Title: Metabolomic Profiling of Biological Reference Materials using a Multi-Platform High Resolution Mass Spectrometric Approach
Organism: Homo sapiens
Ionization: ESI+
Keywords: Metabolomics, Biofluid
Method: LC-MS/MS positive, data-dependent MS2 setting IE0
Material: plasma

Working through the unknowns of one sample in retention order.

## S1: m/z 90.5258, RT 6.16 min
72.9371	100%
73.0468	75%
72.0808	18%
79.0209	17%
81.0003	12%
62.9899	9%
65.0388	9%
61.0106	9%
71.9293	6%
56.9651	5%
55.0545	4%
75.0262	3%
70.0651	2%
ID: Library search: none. No formula scored well.

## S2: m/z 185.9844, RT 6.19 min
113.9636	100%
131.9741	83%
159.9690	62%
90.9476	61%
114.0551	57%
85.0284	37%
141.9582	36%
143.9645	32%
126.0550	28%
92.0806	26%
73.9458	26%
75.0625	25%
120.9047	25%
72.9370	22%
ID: Likely iron adduct ion: FeC5H8NO3+.

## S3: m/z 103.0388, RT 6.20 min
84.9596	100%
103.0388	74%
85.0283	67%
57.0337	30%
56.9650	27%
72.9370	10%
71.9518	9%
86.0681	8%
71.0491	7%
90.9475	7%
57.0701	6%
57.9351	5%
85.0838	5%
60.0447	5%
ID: Likely formula C4H6O3 ([M+H]+, ion C4H7O3+).

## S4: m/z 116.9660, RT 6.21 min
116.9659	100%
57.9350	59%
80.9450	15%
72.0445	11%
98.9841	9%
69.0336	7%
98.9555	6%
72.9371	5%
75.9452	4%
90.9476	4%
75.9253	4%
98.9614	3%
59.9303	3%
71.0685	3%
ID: Likely inorganic or metal-containing ion.

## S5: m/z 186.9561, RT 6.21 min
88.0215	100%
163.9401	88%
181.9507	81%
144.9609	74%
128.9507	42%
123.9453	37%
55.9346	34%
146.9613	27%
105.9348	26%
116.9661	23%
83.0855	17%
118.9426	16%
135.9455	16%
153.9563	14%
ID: Likely inorganic or metal-containing ion.

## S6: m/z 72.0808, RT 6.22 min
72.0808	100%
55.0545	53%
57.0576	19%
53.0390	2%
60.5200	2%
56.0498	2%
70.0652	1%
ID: Likely formula C4H9N ([M+H]+, ion C4H10N+).
Peak assignments: 72.0808: C4H10N+ precursor | 56.0498: C3H6N+ (loss of CH4) | 55.0545: C4H7+ (loss of NH3)
Chance of each structure: Pyrrolidine, C1CCNC1 as [M+H]+, p=0.19 | 1-amino-2-methylpropan-2-ol, CC(C)(O)CN as [M+H-H2O]+, p=0.05 | not listed, p=0.76

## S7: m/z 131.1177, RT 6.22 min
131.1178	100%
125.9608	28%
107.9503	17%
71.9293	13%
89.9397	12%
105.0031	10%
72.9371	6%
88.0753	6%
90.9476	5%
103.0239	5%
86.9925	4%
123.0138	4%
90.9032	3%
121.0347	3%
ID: Tentative composition C6H15N2O+.

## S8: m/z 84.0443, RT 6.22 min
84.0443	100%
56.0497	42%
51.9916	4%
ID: Likely formula C4H5NO ([M+H]+, ion C4H6NO+). This scan alone may not settle the call.
Peak assignments: 84.0443: C4H6NO+ precursor | 56.0497: C3H6N+ (loss of CO)

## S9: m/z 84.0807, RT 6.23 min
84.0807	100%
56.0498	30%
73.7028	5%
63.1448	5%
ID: Likely formula C5H9N ([M+H]+, ion C5H10N+). This scan alone may not settle the call.
Peak assignments: 84.0807: C5H10N+ precursor | 56.0498: C3H6N+ (loss of C2H4)
Chance of each structure for C5H9N [M+H]+: Pentanenitrile, CCCCC#N, p=0.31 | 2-Methylbutyronitrile, CCC(C)C#N, p=0.06 | 1-methyl-1-azaspiro[2.2]pentane, CN1CC12CC2, p=0.04 | not listed, p=0.59

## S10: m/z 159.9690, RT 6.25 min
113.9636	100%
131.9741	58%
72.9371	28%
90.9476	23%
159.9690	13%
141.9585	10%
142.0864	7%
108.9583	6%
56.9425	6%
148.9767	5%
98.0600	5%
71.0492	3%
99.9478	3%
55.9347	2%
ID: Likely inorganic or metal-containing ion.

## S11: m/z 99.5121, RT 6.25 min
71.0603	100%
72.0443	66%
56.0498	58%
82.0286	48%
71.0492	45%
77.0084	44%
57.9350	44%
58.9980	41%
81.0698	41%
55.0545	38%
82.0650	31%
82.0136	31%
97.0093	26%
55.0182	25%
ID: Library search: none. No formula scored well.

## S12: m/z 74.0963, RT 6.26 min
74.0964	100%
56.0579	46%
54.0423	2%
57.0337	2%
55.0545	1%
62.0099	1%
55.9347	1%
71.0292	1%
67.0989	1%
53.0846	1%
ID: The ion is C4H12N+.

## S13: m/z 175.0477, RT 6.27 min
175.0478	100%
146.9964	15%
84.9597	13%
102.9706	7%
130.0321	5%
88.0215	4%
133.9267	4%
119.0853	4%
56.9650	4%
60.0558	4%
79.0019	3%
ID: Tentative composition C7H8N2NaO2+. Another ion of the same compound would help confirm this.

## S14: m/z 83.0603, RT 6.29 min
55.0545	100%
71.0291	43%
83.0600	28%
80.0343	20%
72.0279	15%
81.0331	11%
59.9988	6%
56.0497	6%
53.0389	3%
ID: Likely formula C4H6N2 ([M+H]+, ion C4H7N2+).

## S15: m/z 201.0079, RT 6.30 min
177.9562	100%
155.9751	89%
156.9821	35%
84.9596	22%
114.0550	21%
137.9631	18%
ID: Likely inorganic or metal-containing ion.

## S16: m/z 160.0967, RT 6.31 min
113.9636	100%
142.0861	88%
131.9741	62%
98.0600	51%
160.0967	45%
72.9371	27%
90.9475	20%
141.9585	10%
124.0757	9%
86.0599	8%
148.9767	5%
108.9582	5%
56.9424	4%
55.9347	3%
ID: The ion is C7H14NO3+. This scan alone may not settle the call. Much of the strong signal is not assigned to this ion.

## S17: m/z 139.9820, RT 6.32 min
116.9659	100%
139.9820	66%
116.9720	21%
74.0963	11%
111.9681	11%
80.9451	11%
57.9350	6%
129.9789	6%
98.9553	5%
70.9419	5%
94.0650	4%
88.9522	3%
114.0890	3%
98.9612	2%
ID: Likely inorganic or metal-containing ion.

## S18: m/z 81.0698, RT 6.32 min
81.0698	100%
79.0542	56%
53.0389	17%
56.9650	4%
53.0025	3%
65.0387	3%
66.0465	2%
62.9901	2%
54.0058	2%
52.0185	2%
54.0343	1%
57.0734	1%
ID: The ion is C6H9+.

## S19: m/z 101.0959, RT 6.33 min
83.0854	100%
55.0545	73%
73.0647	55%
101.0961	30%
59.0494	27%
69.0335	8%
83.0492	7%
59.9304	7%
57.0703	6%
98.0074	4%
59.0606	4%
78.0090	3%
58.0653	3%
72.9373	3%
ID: Likely formula C6H12O ([M+H]+, ion C6H13O+).
Peak assignments: 101.0961: C6H13O+ precursor | 83.0854: C6H11+ (loss of H2O) | 73.0647: C4H9O+ (loss of C2H4) | 59.0494: C3H7O+ (loss of C3H6) | 57.0703: C4H9+ (loss of C2H4O) | 55.0545: C4H7+ (loss of C2H6O)

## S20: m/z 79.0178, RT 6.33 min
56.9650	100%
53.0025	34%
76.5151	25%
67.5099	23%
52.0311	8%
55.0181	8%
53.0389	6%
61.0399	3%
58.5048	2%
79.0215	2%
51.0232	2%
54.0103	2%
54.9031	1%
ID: The ion is C5H3O+. May be an in-source fragment. Much of the strong signal is not assigned to this ion.

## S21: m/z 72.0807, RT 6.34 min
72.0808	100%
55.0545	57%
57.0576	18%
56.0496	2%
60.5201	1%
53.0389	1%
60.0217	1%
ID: The ion is C4H10N+.
Peak assignments: 72.0808: C4H10N+ precursor | 55.0545: C4H7+ (loss of NH3)

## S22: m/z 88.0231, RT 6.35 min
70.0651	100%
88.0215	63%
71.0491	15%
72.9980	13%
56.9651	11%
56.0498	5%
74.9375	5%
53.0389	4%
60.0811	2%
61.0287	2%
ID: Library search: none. No formula scored well.

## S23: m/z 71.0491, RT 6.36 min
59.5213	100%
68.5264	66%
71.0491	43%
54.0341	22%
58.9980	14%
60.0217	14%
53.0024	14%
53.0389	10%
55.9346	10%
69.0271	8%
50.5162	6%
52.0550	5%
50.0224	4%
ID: Tentative composition C4H7O+. This scan alone may not settle the call. Much of the strong signal is not assigned to this ion.

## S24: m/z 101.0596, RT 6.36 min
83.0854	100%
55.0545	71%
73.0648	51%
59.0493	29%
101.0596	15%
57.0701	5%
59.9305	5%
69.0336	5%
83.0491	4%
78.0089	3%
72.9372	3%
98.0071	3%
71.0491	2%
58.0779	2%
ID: Likely formula C5H8O2 ([M+H]+, ion C5H9O2+).
Peak assignments: 101.0596: C5H9O2+ precursor | 73.0648: C4H9O+ (loss of CO) | 69.0336: C4H5O+ (loss of CH4O) | 59.0493: C3H7O+ (loss of C2H2O) | 57.0701: C4H9+ (loss of CO2) | 55.0545: C4H7+ (loss of CH2O2)
Chance of each structure for C5H8O2 [M+H]+: Methyl methacrylate, C=C(C)C(=O)OC, p=0.26 | Tiglic acid, CC=C(C)C(=O)O, p=0.05 | not listed, p=0.69

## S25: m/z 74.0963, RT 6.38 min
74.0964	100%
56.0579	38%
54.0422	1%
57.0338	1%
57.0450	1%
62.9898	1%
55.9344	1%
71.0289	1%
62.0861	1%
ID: The ion is C4H12N+.

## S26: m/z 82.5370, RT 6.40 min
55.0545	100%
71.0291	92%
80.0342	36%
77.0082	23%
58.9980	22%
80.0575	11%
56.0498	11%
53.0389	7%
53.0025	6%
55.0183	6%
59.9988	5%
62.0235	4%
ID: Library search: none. No formula scored well.

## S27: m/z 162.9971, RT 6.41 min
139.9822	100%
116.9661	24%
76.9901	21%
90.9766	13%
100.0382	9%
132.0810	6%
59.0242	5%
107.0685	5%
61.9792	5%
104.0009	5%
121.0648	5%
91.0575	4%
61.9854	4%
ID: Likely inorganic or metal-containing ion. This scan alone may not settle the call.

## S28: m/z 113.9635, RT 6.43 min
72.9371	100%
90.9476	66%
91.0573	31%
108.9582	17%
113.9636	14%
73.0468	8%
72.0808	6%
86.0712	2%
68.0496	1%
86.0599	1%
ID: Likely iron adduct ion: FeC2H4NO+.

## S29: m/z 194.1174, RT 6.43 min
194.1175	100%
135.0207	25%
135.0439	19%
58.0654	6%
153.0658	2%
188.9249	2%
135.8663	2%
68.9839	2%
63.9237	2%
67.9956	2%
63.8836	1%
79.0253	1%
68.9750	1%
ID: The ion is C11H16NO2+. This scan alone may not settle the call.
